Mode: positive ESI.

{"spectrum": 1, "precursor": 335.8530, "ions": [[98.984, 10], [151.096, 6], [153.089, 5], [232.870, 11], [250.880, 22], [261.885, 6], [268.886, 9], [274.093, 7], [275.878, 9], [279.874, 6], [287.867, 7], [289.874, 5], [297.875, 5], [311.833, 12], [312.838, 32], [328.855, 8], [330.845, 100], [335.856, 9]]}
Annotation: Reads as inorganic or metal-containing ion. Retention time: 11.3 min.

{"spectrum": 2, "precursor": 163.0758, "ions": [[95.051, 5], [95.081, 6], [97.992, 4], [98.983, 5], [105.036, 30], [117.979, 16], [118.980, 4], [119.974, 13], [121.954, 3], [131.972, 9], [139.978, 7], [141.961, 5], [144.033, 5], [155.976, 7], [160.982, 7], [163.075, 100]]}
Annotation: Composition C10H11O2+; not identified further. A better scan would help confirm this. Retention time: 11.3 min.

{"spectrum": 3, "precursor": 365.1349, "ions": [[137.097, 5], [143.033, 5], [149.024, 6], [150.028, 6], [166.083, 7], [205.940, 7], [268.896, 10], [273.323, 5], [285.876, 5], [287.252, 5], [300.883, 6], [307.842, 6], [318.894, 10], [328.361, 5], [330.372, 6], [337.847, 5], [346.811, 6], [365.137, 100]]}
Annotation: Composition C20H22NaO5+; not identified further. Another ion of the same compound would help confirm this. Retention time: 11.4 min.

{"spectrum": 4, "precursor": 332.1495, "ions": [[105.031, 7], [106.032, 2], [149.060, 100, "C9H9O2+ (*CCOC(=O)c1ccccc1)"], [150.062, 11], [250.889, 3], [268.894, 15], [292.867, 2]]}
Annotation: [M+NH4]+ of C18H18O5, probably Diethylene glycol dibenzoate, O=C(OCCOCCOC(=O)c1ccccc1)c1ccccc1. A better scan would help confirm this. Retention time: 11.4 min.
Ranked candidates for C18H18O5 [M+NH4]+: 73% Diethylene glycol dibenzoate, O=C(OCCOCCOC(=O)c1ccccc1)c1ccccc1; 27% none of these

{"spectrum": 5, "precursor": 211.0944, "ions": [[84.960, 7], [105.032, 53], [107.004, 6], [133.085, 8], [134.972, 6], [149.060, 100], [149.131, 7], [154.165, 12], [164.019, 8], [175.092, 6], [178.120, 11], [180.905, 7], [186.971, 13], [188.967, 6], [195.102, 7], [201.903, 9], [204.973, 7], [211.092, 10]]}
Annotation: Best ion formula, uncertain: C9H16NaO4+. A better scan would help confirm this. Retention time: 11.5 min.

{"spectrum": 6, "precursor": 211.0970, "ions": [[84.956, 6], [87.045, 5, "C4H7O2+ (C7H8O2 lost)"], [95.086, 4], [97.971, 4], [105.033, 18, "C7H5O+ (C4H10O3 lost)"], [138.025, 5], [149.059, 100, "C9H9O2+ (C2H6O2 lost)"], [150.063, 13], [151.066, 4], [162.004, 5], [167.148, 7], [170.918, 15], [175.098, 4], [184.154, 4], [188.925, 6], [193.931, 10], [195.120, 11], [201.934, 8]]}
Annotation: C11H15O4+; most likely C11H14O4 as [M+H]+. No structure assigned. Retention time: 11.5 min.
Ranked candidates for C11H14O4 [M+H]+: 14% 2-(2-Hydroxyethoxy)ethyl benzoate, O=C(OCCOCCO)c1ccccc1; 86% none of these

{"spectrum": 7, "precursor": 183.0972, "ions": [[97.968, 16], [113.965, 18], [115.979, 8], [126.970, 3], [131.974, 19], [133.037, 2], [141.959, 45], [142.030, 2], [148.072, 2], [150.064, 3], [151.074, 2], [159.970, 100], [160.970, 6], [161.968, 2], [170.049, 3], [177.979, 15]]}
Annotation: Reads as inorganic or metal-containing ion. Retention time: 11.6 min.

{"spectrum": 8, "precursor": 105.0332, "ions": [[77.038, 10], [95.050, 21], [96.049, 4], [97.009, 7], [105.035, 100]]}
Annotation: Best ion formula, uncertain: C7H5O+. Retention time: 11.6 min.

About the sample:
Organism: Homo sapiens
Acquired on: maXis
Material: feces
Study: Danone fermentation study
